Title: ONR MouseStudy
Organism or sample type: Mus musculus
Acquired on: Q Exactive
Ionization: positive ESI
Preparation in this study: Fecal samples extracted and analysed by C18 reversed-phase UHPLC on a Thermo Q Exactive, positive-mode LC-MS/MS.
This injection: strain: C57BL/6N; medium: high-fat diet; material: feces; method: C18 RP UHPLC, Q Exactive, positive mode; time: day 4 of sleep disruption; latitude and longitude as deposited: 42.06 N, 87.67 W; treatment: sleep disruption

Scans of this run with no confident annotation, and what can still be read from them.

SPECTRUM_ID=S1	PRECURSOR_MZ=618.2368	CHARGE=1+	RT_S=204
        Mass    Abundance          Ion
     86.0964            2
    131.1469            1
    148.0040          100 C2H7NNaO3S+
    149.0073            2
    319.2406            1
    337.2533            2
    359.2344            5
    377.2462            3
    395.2566           28
    396.2593            8
    484.2495           18
    485.2535            7
    502.2592           20
    503.2649            9
    520.2708           30 C26H43NNaO6S+ loss of H2O4S
    521.2720            9
    538.2805            6 C26H45NNaO7S+ loss of SO3
    539.2814            2
    606.9421            1
Call: Tentatively 3-Sulfocholyltaurine, CC(CCC(=O)NCCS(=O)(=O)O)C1CCC2C3C(O)CC4CC(OS(=O)(=O)O)CCC4(C)C3CC(O)C12C or a related isomer (C26H45NO10S2, [M+Na]+). Class: Steroids and steroid derivatives. (p = 0.52).
Chance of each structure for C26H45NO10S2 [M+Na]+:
  3-Sulfocholyltaurine, CC(CCC(=O)NCCS(=O)(=O)O)C1CCC2C3C(O)CC4CC(OS(=O)(=O)O)CCC4(C)C3CC(O)C12C, p=0.14
  CC(CCC(=O)NCCS(=O)(=O)O)C1CCC2C3C(OS(=O)(=O)O)CC4CC(O)CCC4(C)C3CC(O)C12C, p=0.09
  CC(CCC(=O)NCCS(=O)(=O)O)C1CCC2C3C(OS(=O)(=O)O)C(O)C4CC(O)CCC4(C)C3CCC12C, p=0.07
  other, p=0.70

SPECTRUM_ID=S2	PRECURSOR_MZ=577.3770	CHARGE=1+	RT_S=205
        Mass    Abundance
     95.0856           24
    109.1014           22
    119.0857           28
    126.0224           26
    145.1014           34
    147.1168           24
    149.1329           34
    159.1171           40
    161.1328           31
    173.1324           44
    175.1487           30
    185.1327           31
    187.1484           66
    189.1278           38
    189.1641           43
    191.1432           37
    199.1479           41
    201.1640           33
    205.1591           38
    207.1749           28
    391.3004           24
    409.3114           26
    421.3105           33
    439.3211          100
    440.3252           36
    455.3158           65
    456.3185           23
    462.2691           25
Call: Fragments with one fitting formula: 173.1324 C13H17+, 161.1328 C12H17+, 159.1171 C12H15+, 149.1329 C11H17+, 147.1168 C11H15+, 145.1014 C11H13+, 119.0857 C9H11+, 109.1014 C8H13+, 95.0856 C7H11+.

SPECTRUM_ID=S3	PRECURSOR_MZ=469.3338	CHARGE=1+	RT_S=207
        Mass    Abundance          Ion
     81.0702           17      C6H9+
     93.0698            6      C7H9+
     95.0858           25     C7H11+
    105.0701            7      C8H9+
    107.0859           24     C8H11+
    109.1014           20     C8H13+
    110.0714           23
    119.0857           18     C9H11+
    121.0652           10     C8H9O+
    121.1012           25     C9H13+
    133.1014            8    C10H13+
    135.1167            9    C10H15+
    145.1011            6    C11H13+
    147.1168            7    C11H15+
    159.1177           17    C12H15+
    161.1332            8    C12H17+
    163.1119            8   C11H15O+
    171.1162            7    C13H15+
    173.1333           20    C13H17+
    175.1484            8    C13H19+
    185.1330            7    C14H17+
    189.1643            7    C14H21+
    199.1473            8    C15H19+
    201.1635           19    C15H21+
    205.1581           17   C14H21O+
    345.1450          100
    406.3090           10
    452.3163            8
Call: Best ion formula, uncertain: C30H45O4+. This scan alone may not settle the call. (p = 0.78)

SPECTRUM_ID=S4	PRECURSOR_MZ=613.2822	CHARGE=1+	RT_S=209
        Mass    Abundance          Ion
    107.0853            2
    126.0220           38  C2H8NO3S+
    159.1170            6    C12H15+
    161.1326            3
    185.1326            3
    199.1481           10    C15H19+
    208.0641           12 C7H14NO4S+
    209.1326           16
    210.1356            3
    211.1475            4
    213.1637            8    C16H21+
    225.1640            4
    227.1434           16   C16H19O+
    227.1785            6    C17H23+
    228.1469            3
    241.1950            4    C18H25+
    295.2046            3
    319.2420           24
    320.2452            6
    337.2526           43
    338.2560           14
    462.2676          100 C22H40NO9+ loss of C4H9NOS2
    463.2708           34
    480.2782           38 C22H42NO10+ loss of C4H7NS2
    481.2803           13
    498.2882           19
    499.2927            6
    516.2997            6 C26H46NO7S+ loss of H3NO3S
Call: Tentatively 3-Sulfocholyltaurine, CC(CCC(=O)NCCS(=O)(=O)O)C1CCC2C3C(O)CC4CC(OS(=O)(=O)O)CCC4(C)C3CC(O)C12C or a related isomer (C26H45NO10S2, [M+NH4]+). (p = 0.52).
Chance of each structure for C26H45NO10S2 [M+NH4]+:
  3-Sulfocholyltaurine, CC(CCC(=O)NCCS(=O)(=O)O)C1CCC2C3C(O)CC4CC(OS(=O)(=O)O)CCC4(C)C3CC(O)C12C, p=0.28
  CC(CCC(=O)NCCS(=O)(=O)O)C1CCC2C3C(OS(=O)(=O)O)CC4CC(O)CCC4(C)C3CC(O)C12C, p=0.14
  CC(CCC(=O)NCCS(=O)(=O)O)C1CCC2C3C(O)CC4CC(O)CCC4(C)C3CC(OS(=O)(=O)O)C12C (in silico), p=0.03
  other, p=0.55

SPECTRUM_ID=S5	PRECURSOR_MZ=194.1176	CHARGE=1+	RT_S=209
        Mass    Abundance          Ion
     58.0657           16 C3H8N+ loss of C8H8O2
     59.0497            1
     59.0735            1
     60.0814            1
     67.0545            1
     81.0699            1
     83.0859            1
     89.0599            1
     93.0699            1
     95.0859            1
    107.0494            3 C7H7O+ loss of C4H9NO
    107.0858            1
    109.0657            1
    109.1023            1
    109.9590            1
    111.9685            1
    133.1017            1
    135.0441           50 C8H7O2+ loss of C3H9N
    135.1165            2 C10H15+ loss of CHNO2
    136.0475            4
    138.0558            1
    138.0665            2
    161.0603            1
    170.9729            2
    177.1283            1
    194.1176          100  precursor
Call: Likely formula C11H16NO2 ([M]+, ion C11H16NO2+). (p = 0.86).
Chance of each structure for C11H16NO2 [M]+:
  (4-carboxyphenyl)methyl-trimethylazanium, C[N+](C)(C)Cc1ccc(C(=O)O)cc1, p=0.56
  (3-carboxyphenyl)methyl-trimethylazanium, C[N+](C)(C)Cc1cccc(C(=O)O)c1, p=0.06
  other, p=0.38

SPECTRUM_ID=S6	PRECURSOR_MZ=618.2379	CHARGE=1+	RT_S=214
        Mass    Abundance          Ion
     60.0612            2
     81.0702            2
    126.0220            3
    148.0040          100 C2H7NNaO3S+
    253.2619            2
    287.2301            2
    337.2523            2
    359.2338            2
    381.6891            2
    395.2548           20
    396.2584            4
    413.2618            2
    484.2479           16
    485.2528            3
    486.2664            7
    502.2627           20
    503.2602            4
    504.2765            9 C22H43NNaO10+ loss of C4H2S2
    520.2715           25 C26H43NNaO6S+ loss of H2O4S
    521.2722            8
    538.2822            3
Call: Tentatively 3-Sulfocholyltaurine, CC(CCC(=O)NCCS(=O)(=O)O)C1CCC2C3C(O)CC4CC(OS(=O)(=O)O)CCC4(C)C3CC(O)C12C or a related isomer (C26H45NO10S2, [M+Na]+). Class: Steroids and steroid derivatives. (p = 0.52).
Chance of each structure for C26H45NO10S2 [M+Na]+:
  3-Sulfocholyltaurine, CC(CCC(=O)NCCS(=O)(=O)O)C1CCC2C3C(O)CC4CC(OS(=O)(=O)O)CCC4(C)C3CC(O)C12C, p=0.14
  CC(CCC(=O)NCCS(=O)(=O)O)C1CCC2C3C(OS(=O)(=O)O)CC4CC(O)CCC4(C)C3CC(O)C12C, p=0.09
  CC(CCC(=O)NCCS(=O)(=O)O)C1CCC2C3C(OS(=O)(=O)O)C(O)C4CC(O)CCC4(C)C3CCC12C, p=0.07
  other, p=0.70

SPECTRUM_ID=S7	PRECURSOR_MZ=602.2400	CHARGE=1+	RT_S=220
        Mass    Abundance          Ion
     70.0654            5     C4H8N+
     95.0862            3
    105.0022            3
    125.9119            4
    127.8497            3
    137.0600           59    C8H9O2+
    140.0687            7 C5H11NNaO2+
    148.0042          100 C2H7NNaO3S+
    153.8073            3
    158.0485            3
    166.0159            3
    169.0689            3
    173.1324            3
    180.1019           13 C10H14NO2+
    182.1600            3
    186.2293            4
    288.9497            3
    301.1554            4
    466.2876            3
    486.2640           52
    487.2686           20
    504.2750           17 C26H43NNaO5S+ loss of H2O4S
    505.2801            7
Call: Likely taurodeoxycholic acid 3-sulfate, CC(CCC(=O)NCCS(=O)(=O)O)C1CCC2C3CCC4CC(OS(=O)(=O)O)CCC4(C)C3CC(O)C12C or a close isomer (C26H45NO9S2, [M+Na]+). This scan alone may not settle the call. (p = 0.72).
Chance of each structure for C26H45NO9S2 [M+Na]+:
  taurodeoxycholic acid 3-sulfate, CC(CCC(=O)NCCS(=O)(=O)O)C1CCC2C3CCC4CC(OS(=O)(=O)O)CCC4(C)C3CC(O)C12C, p=0.26
  Taurochenodeoxycholic acid 3-sulfate, CC(CCC(=O)NCCS(=O)(=O)O)C1CCC2C3C(O)CC4CC(OS(=O)(=O)O)CCC4(C)C3CCC12C, p=0.06
  Taurochenodeoxycholic acid 7-sulfate, CC(CCC(=O)NCCS(=O)(=O)O)C1CCC2C3C(OS(=O)(=O)O)CC4CC(O)CCC4(C)C3CCC12C, p=0.03
  other, p=0.65

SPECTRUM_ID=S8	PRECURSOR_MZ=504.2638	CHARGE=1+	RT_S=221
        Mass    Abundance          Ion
     95.0857           24     C7H11+
    107.0860           25     C8H11+
    109.1012           23     C8H13+
    119.0858           32     C9H11+
    121.1013           30     C9H13+
    133.1007           25    C10H13+
    135.1168           19    C10H15+
    145.1014           39    C11H13+
    147.1167           24    C11H15+
    148.0040           61
    159.1172           35    C12H15+
    161.1327           24    C12H17+
    173.1327           23    C13H17+
    177.1643           33    C13H21+
    185.1328           21    C14H17+
    187.1482           38    C14H19+
    189.1642           38    C14H21+
    199.1476           26    C15H19+
    201.1634           26    C15H21+
    205.1586           37   C14H21O+
    217.1591           94   C15H21O+
    235.1695          100  C15H23O2+
    353.2488           37
    371.2582           77
    372.2611           19
    424.3071           21 C24H42NO5+ loss of SO3
    441.3355           37
    486.2651           22
Call: The ion is C24H42NO8S+. Class: Steroids and steroid derivatives. This scan alone may not settle the call. (p = 0.94)

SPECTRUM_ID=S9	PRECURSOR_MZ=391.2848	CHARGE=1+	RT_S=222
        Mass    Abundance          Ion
     71.0859            8     C5H11+
     81.0701           14      C6H9+
     93.0700            9      C7H9+
     95.0856           12     C7H11+
    105.0700           10      C8H9+
    107.0857           16     C8H11+
    109.1012            8     C8H13+
    119.0856           13     C9H11+
    121.1013           10     C9H13+
    133.1012           12    C10H13+
    135.1169           12    C10H15+
    145.1012           13    C11H13+
    147.1169           16    C11H15+
    149.0235           50    C8H5O3+
    159.1171           13    C12H15+
    161.1329           10    C12H17+
    193.1222            8 C12H17O2+ loss of C12H22O2
    199.1481            8 C15H19+ loss of C9H20O4
    213.1641           12 C16H21+ loss of C8H18O4
    227.1802            7 C17H23+ loss of C7H16O4
    245.1535            7 C16H21O2+ loss of C8H18O2
    309.2579           12 C23H33+ loss of CH6O4
    319.2421            8 C24H31+ loss of H8O4
    337.2525           20 C24H33O+ loss of 3 H2O
    355.2636          100 C24H35O2+ loss of 2 H2O
    356.2666           32
    373.2746           19 C24H37O3+ loss of H2O
    374.2765            7
Call: Likely 12-Ketolithocholic acid, CC(CCC(=O)O)C1CCC2C3CCC4CC(O)CCC4(C)C3CC(=O)C12C or a close isomer (C24H38O4, [M+H]+). Class: Steroids and steroid derivatives. (p = 0.73).
Chance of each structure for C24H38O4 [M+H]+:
  12-Ketolithocholic acid, CC(CCC(=O)O)C1CCC2C3CCC4CC(O)CCC4(C)C3CC(=O)C12C, p=0.28
  3beta-Hydroxy-11-oxo-5beta-cholan-24-oic Acid, CC(CCC(=O)O)C1CCC2C3CCC4CC(O)CCC4(C)C3C(=O)CC12C, p=0.12
  3alpha,7beta-Dihydroxy-5beta-chol-22-en-24-oic Acid, CC(C=CC(=O)O)C1CCC2C3C(O)CC4CC(O)CCC4(C)C3CCC12C, p=0.06
  7beta-Hydroxy-12-oxo-5beta-cholan-24-oic Acid, CC(CCC(=O)O)C1CCC2C3C(O)CC4CCCCC4(C)C3CC(=O)C12C, p=0.05
  other, p=0.49

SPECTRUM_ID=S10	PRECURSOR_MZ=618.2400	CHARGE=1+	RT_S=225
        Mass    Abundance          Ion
     69.0703            3
     70.9703            2
    126.0222            3
    140.0681            4 C5H11NNaO2+
    148.0041          100 C2H7NNaO3S+
    359.2339            3
    395.2564           32
    484.2493           23
    485.2552            5
    502.2585           17
    503.2613            6
    520.2705           21 C26H43NNaO6S+ loss of H2O4S
    521.2727            5
    567.2217            3
Call: Tentatively 3-Sulfocholyltaurine, CC(CCC(=O)NCCS(=O)(=O)O)C1CCC2C3C(O)CC4CC(OS(=O)(=O)O)CCC4(C)C3CC(O)C12C or a related isomer (C26H45NO10S2, [M+Na]+). Class: Steroids and steroid derivatives. (p = 0.52).
Chance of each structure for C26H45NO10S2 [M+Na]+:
  3-Sulfocholyltaurine, CC(CCC(=O)NCCS(=O)(=O)O)C1CCC2C3C(O)CC4CC(OS(=O)(=O)O)CCC4(C)C3CC(O)C12C, p=0.14
  CC(CCC(=O)NCCS(=O)(=O)O)C1CCC2C3C(OS(=O)(=O)O)CC4CC(O)CCC4(C)C3CC(O)C12C, p=0.09
  CC(CCC(=O)NCCS(=O)(=O)O)C1CCC2C3C(OS(=O)(=O)O)C(O)C4CC(O)CCC4(C)C3CCC12C, p=0.07
  other, p=0.70

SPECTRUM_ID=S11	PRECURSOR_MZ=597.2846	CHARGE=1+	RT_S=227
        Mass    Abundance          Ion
     95.0856            5     C7H11+
    107.0856            6     C8H11+
    121.1014            5     C9H13+
    126.0220           57  C2H8NO3S+
    133.1011            6    C10H13+
    145.1013            5    C11H13+
    147.1168            5    C11H15+
    149.1329            8    C11H17+
    159.1167            7    C12H15+
    161.1325            7    C12H17+
    175.1482            7    C13H19+
    189.1638            6    C14H21+
    201.1640           15    C15H21+
    208.0642           18 C7H14NO4S+
    209.1323            7
    213.1643            7    C16H21+
    215.1796           11    C16H23+
    227.1431            6   C16H19O+
    319.2411            7
    321.2568            6
    337.2519           20
    338.2556            7
    339.2680           13   C24H35O+
    462.2676           28 C22H40NO9+ loss of C4H9NS2
    463.2725           10
    464.2828          100
    465.2863           28
    482.2930           11
Call: Tentatively Taurochenodeoxycholic acid 3-sulfate, CC(CCC(=O)NCCS(=O)(=O)O)C1CCC2C3C(O)CC4CC(OS(=O)(=O)O)CCC4(C)C3CCC12C or a related isomer (C26H45NO9S2, [M+NH4]+). This scan alone may not settle the call. (p = 0.67).
Chance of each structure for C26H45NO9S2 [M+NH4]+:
  Taurochenodeoxycholic acid 3-sulfate, CC(CCC(=O)NCCS(=O)(=O)O)C1CCC2C3C(O)CC4CC(OS(=O)(=O)O)CCC4(C)C3CCC12C, p=0.28
  Taurochenodeoxycholic acid 7-sulfate, CC(CCC(=O)NCCS(=O)(=O)O)C1CCC2C3C(OS(=O)(=O)O)CC4CC(O)CCC4(C)C3CCC12C, p=0.09
  taurodeoxycholic acid 3-sulfate, CC(CCC(=O)NCCS(=O)(=O)O)C1CCC2C3CCC4CC(OS(=O)(=O)O)CCC4(C)C3CC(O)C12C, p=0.06
  other, p=0.57

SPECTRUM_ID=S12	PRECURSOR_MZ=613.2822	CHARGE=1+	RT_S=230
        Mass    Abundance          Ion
    107.0854            4
    126.0219           37  C2H8NO3S+
    159.1165            7    C12H15+
    161.1327            3
    164.9211            5
    185.1324            4
    199.1478            7    C15H19+
    201.1636            3
    208.0637           15 C7H14NO4S+
    209.1325           13
    211.1476            4
    213.1639            7    C16H21+
    223.1485            2
    225.1633            3
    227.1436           14   C16H19O+
    227.1802            5    C17H23+
    295.2058            3
    319.2421           19
    320.2463            6
    337.2525           44
    338.2562           12
    462.2675          100 C22H40NO9+ loss of C4H9NOS2
    463.2705           35
    480.2779           34 C22H42NO10+ loss of C4H7NS2
    481.2818           12
    498.2883           16
    499.2908            5
    516.2986            7 C26H46NO7S+ loss of H3NO3S
Call: Tentatively 3-Sulfocholyltaurine, CC(CCC(=O)NCCS(=O)(=O)O)C1CCC2C3C(O)CC4CC(OS(=O)(=O)O)CCC4(C)C3CC(O)C12C or a related isomer (C26H45NO10S2, [M+NH4]+). (p = 0.52).
Chance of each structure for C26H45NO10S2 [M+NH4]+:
  3-Sulfocholyltaurine, CC(CCC(=O)NCCS(=O)(=O)O)C1CCC2C3C(O)CC4CC(OS(=O)(=O)O)CCC4(C)C3CC(O)C12C, p=0.28
  CC(CCC(=O)NCCS(=O)(=O)O)C1CCC2C3C(OS(=O)(=O)O)CC4CC(O)CCC4(C)C3CC(O)C12C, p=0.14
  CC(CCC(=O)NCCS(=O)(=O)O)C1CCC2C3C(O)CC4CC(O)CCC4(C)C3CC(OS(=O)(=O)O)C12C (in silico), p=0.03
  other, p=0.55

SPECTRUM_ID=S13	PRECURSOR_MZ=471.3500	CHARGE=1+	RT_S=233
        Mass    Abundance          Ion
     81.0701           17      C6H9+
     95.0856           29     C7H11+
    107.0856           21     C8H11+
    109.1012           19     C8H13+
    119.0856           46     C9H11+
    121.1012           25     C9H13+
    133.1012           23    C10H13+
    135.1169           17    C10H15+
    145.1012           23    C11H13+
    147.1169           19    C11H15+
    149.1326           16    C11H17+
    159.1170           28    C12H15+
    161.1326           21    C12H17+
    163.1482           21    C12H19+
    173.1326           30    C13H17+
    175.1482           29    C13H19+
    177.1638           29    C13H21+
    187.1482           43    C14H19+
    189.1638           57    C14H21+
    199.1482           21    C15H19+
    201.1638          100    C15H21+
    202.1673           15
    203.1796           44    C15H23+
    205.1588           75   C14H21O+
    207.1744           25   C14H23O+
    407.3312           45 C29H43O+ loss of CH2O2 + H2O
    408.3346           15
    431.2771           68
Call: The ion is C30H47O4+. Class: Prenol lipids. (p = 1.00).
Chance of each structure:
  euscaphic acid, CC1CCC2(C(=O)O)CCC3(C)C(=CCC4C5(C)CC(O)C(O)C(C)(C)C5CCC43C)C2C1(C)O as [M+H-H2O]+, p=0.30
  Goreishic acid I, CC1=C2C3=CCC4C5(C)CC(O)C(O)C(C)(C)C5CCC4(C)C3(C)CCC2(C(=O)O)CCC1C as [M+H]+, p=0.04
  3-Oxopomolic acid, CC1CCC2(C(=O)O)CCC3(C)C(=CCC4C5(C)CCC(=O)C(C)(C)C5CCC43C)C2C1(C)O as [M+H]+, p=0.03
  other, p=0.63

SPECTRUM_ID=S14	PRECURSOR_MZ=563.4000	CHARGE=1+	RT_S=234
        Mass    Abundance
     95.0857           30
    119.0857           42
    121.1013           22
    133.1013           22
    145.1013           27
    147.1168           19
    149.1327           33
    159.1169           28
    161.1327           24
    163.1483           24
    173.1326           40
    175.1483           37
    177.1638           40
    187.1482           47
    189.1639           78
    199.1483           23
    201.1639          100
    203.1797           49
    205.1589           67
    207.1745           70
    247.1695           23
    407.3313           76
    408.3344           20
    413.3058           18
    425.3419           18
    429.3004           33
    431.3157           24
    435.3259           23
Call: Fragments with one fitting formula: 173.1326 C13H17+, 163.1483 C12H19+, 161.1327 C12H17+, 159.1169 C12H15+, 149.1327 C11H17+, 147.1168 C11H15+, 145.1013 C11H13+, 133.1013 C10H13+, 121.1013 C9H13+, 119.0857 C9H11+, 95.0857 C7H11+. Tentative formulas, best first: C39H51N2O+ (93% of fragment height).

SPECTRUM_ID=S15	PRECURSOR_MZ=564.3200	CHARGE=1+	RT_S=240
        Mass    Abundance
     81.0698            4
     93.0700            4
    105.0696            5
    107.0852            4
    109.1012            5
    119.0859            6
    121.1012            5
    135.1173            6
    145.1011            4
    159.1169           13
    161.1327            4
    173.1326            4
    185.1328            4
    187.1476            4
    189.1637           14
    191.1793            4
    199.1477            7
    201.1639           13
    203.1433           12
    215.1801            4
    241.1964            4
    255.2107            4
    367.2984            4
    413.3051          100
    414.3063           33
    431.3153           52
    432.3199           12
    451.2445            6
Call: Likely formula C27H46O9S ([M+NH4]+, ion C27H50NO9S+).

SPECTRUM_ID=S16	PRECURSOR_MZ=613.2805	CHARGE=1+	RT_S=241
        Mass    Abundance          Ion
     81.0701            3
    107.0854            3
    126.0219           40  C2H8NO3S+
    145.1010            2
    147.1167            2
    157.1016            2
    159.1170            8    C12H15+
    199.1485            8    C15H19+
    208.0638           14 C7H14NO4S+
    209.1331            9    C16H17+
    211.1478            2
    213.1637            8    C16H21+
    225.1638            3
    227.1432           15   C16H19O+
    227.1793            7    C17H23+
    241.1952            4    C18H25+
    319.2417           22
    320.2456            9
    337.2523           48
    338.2558           11
    462.2672          100
    463.2709           34
    480.2134            2
    480.2778           39 C22H42NO10+ loss of C4H7NS2
    481.2802           13
    498.2879           21
    499.2909            6
    516.2994            8 C26H46NO7S+ loss of H3NO3S
Call: Tentatively 3-Sulfocholyltaurine, CC(CCC(=O)NCCS(=O)(=O)O)C1CCC2C3C(O)CC4CC(OS(=O)(=O)O)CCC4(C)C3CC(O)C12C or a related isomer (C26H45NO10S2, [M+NH4]+). Class: Steroids and steroid derivatives. (p = 0.52).
Chance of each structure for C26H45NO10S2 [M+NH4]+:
  3-Sulfocholyltaurine, CC(CCC(=O)NCCS(=O)(=O)O)C1CCC2C3C(O)CC4CC(OS(=O)(=O)O)CCC4(C)C3CC(O)C12C, p=0.28
  CC(CCC(=O)NCCS(=O)(=O)O)C1CCC2C3C(OS(=O)(=O)O)CC4CC(O)CCC4(C)C3CC(O)C12C, p=0.14
  CC(CCC(=O)NCCS(=O)(=O)O)C1CCC2C3C(O)CC4CC(O)CCC4(C)C3CC(OS(=O)(=O)O)C12C (in silico), p=0.03
  other, p=0.55

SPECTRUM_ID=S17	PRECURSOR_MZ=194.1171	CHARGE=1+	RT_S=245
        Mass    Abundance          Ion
     57.0705            3 C4H9+ loss of C7H7NO2
     58.0656           18 C3H8N+ loss of C8H8O2
     60.0812            1
     89.0597            2
     93.0698            1
    107.0490            3 C7H7O+ loss of C4H9NO
    107.9595            1
    109.9588            1
    111.9682            1
    135.0440           54 C8H7O2+ loss of C3H9N
    135.1165            1
    136.0472            5
    138.0660            2
    139.0385            1
    141.9699            1
    170.9736            1
    194.1175          100  precursor
Call: Likely formula C11H16NO2 ([M]+, ion C11H16NO2+). (p = 0.87).
Chance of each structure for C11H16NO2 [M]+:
  (4-carboxyphenyl)methyl-trimethylazanium, C[N+](C)(C)Cc1ccc(C(=O)O)cc1, p=0.57
  (3-carboxyphenyl)methyl-trimethylazanium, C[N+](C)(C)Cc1cccc(C(=O)O)c1, p=0.06
  other, p=0.37

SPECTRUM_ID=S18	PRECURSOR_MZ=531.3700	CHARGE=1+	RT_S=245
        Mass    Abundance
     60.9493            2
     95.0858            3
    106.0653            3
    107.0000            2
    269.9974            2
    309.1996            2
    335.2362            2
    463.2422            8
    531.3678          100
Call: Fragments with one fitting formula: 106.0653 C7H8N+, 95.0858 C7H11+.

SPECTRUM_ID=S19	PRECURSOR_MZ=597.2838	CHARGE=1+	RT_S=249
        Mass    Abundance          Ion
     81.0700            4      C6H9+
     86.0965            4    C5H12N+
    107.0854            5     C8H11+
    121.1011            5     C9H13+
    126.0219           52  C2H8NO3S+
    133.1013            4
    149.1328            5    C11H17+
    161.1323           11    C12H17+
    175.1481           10    C13H19+
    189.1646            4    C14H21+
    199.1481            5    C15H19+
    201.1631           14    C15H21+
    208.0642           21 C7H14NO4S+
    209.1325            9
    211.1483            4
    213.1641            5    C16H21+
    215.1796           10    C16H23+
    225.1622            4
    227.1435           10   C16H19O+
    319.2425           13
    337.2515           19
    338.2555            9
    339.2681           12   C24H35O+
    462.2683           34
    463.2716           10
    464.2826          100
    465.2874           30
    482.2927           12
Call: Tentatively Taurochenodeoxycholic acid 3-sulfate, CC(CCC(=O)NCCS(=O)(=O)O)C1CCC2C3C(O)CC4CC(OS(=O)(=O)O)CCC4(C)C3CCC12C or a related isomer (C26H45NO9S2, [M+NH4]+). (p = 0.58).
Chance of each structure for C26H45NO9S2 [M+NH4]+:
  Taurochenodeoxycholic acid 3-sulfate, CC(CCC(=O)NCCS(=O)(=O)O)C1CCC2C3C(O)CC4CC(OS(=O)(=O)O)CCC4(C)C3CCC12C, p=0.18
  Taurochenodeoxycholic acid 7-sulfate, CC(CCC(=O)NCCS(=O)(=O)O)C1CCC2C3C(OS(=O)(=O)O)CC4CC(O)CCC4(C)C3CCC12C, p=0.04
  other, p=0.78
